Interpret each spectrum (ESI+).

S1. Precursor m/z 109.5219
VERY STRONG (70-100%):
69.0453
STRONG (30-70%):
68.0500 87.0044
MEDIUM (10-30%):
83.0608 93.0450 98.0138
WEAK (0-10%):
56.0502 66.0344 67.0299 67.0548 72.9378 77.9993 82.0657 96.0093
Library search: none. Formula: undetermined. RT = 554 s

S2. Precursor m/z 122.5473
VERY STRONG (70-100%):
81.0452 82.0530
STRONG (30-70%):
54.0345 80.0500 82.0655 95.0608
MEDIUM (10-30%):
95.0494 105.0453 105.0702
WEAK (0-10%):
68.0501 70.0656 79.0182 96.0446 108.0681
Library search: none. Formula: undetermined. RT = 555 s

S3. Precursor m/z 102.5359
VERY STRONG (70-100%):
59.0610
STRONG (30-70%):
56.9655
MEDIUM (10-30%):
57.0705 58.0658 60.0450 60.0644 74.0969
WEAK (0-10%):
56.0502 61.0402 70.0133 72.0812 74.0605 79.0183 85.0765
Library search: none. Formula: undetermined. RT = 555 s

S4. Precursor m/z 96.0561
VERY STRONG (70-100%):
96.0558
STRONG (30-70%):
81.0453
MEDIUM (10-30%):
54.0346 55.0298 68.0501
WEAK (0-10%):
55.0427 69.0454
Best ion formula, uncertain: C4H6N3+. Estimated probability 0.70. RT = 555 s.
Possible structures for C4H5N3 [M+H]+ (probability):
- 0.14 2-aminopyrimidine, Nc1ncccn1
- 0.86 none of these
Fragment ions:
- 54.0346 C3H4N+ (CH2N2 lost)
- 55.0298 C2H3N2+ (C2H3N lost)
- 69.0454 C3H5N2+ (HCN lost)
- 96.0558 C4H6N3+ (precursor)

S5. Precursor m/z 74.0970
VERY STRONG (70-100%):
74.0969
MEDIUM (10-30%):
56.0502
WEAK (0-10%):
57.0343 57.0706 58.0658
Best ion formula, uncertain: C4H12N+. RT = 556 s

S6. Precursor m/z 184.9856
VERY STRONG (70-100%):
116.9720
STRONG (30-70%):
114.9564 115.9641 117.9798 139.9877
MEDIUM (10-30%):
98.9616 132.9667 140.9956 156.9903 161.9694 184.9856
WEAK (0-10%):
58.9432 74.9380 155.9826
Reads as inorganic or metal-containing ion. Estimated probability 0.80. RT = 556 s

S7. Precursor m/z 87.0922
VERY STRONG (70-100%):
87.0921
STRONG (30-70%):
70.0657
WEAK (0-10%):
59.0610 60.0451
[M+H]+ of C4H10N2; best candidate, uncertain: Piperazine, C1CNCCN1. Estimated probability 0.70. RT = 556 s.
Possible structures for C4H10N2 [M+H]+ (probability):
- 0.70 Piperazine, C1CNCCN1
- 0.04 pyrrolidin-3-amine, NC1CCNC1
- 0.26 none of these
Fragment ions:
- 59.0610 C2H7N2+ (C2H4 lost)
- 70.0657 C4H8N+ (NH3 lost)
- 87.0921 C4H11N2+ (precursor)

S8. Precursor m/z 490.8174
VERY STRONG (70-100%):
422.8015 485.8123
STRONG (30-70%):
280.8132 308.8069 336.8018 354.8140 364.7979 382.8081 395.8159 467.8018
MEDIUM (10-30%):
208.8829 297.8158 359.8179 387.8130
Reads as inorganic or metal-containing ion. Estimated probability 0.80. RT = 557 s

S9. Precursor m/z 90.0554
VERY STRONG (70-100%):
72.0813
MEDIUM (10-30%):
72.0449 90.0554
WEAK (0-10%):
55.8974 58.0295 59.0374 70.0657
The ion is C3H8NO2+. Much of the strong signal is not assigned to this ion. RT = 557 s

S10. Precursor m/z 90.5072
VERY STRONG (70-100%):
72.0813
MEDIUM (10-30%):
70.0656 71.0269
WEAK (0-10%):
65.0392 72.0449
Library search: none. Formula: undetermined. RT = 558 s

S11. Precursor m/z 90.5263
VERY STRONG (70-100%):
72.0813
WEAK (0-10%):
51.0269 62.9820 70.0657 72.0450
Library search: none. Formula: undetermined. RT = 562 s

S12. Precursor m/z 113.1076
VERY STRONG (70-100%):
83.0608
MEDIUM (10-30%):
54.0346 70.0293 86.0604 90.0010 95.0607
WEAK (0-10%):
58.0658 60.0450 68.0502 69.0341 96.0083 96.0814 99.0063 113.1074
Ion C6H13N2+, likely [M+H]+ of C6H12N2; structure open. Estimated probability 0.86. RT = 562 s.
Fragment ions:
- 54.0346 C3H4N+ (C3H9N lost)
- 58.0658 C3H8N+ (C3H5N lost)
- 68.0502 C4H6N+ (C2H7N lost)
- 83.0608 C4H7N2+ (C2H6 lost)
- 96.0814 C6H10N+ (NH3 lost)
- 113.1074 C6H13N2+ (precursor)

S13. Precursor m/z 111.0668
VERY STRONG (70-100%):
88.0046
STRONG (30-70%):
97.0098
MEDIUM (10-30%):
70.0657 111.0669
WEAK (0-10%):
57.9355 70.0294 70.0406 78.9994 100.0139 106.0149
Best ion formula, uncertain: C4H7N4+. The call may need more than this one scan. Much of the strong signal is not assigned to this ion. RT = 562 s

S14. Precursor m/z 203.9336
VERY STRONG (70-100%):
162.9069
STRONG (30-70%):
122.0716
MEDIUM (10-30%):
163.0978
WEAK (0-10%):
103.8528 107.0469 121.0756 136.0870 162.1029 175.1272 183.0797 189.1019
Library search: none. Formula: undetermined. RT = 563 s

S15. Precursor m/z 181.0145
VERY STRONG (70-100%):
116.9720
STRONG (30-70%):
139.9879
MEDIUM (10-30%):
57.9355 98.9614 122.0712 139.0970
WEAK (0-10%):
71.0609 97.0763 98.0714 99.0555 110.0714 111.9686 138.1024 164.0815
Reads as inorganic or metal-containing ion. Estimated probability 0.80. RT = 563 s

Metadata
Mass spectrometer: Q Exactive Plus
Study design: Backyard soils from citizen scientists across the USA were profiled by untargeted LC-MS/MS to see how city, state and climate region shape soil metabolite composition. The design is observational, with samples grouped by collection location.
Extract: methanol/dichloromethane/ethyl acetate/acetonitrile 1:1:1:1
Setting: city: Blue Springs
Material: backyard soil
State: MO
Method: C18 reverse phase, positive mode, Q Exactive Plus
Study: Universtiy of Oklahoma USA soils 2019
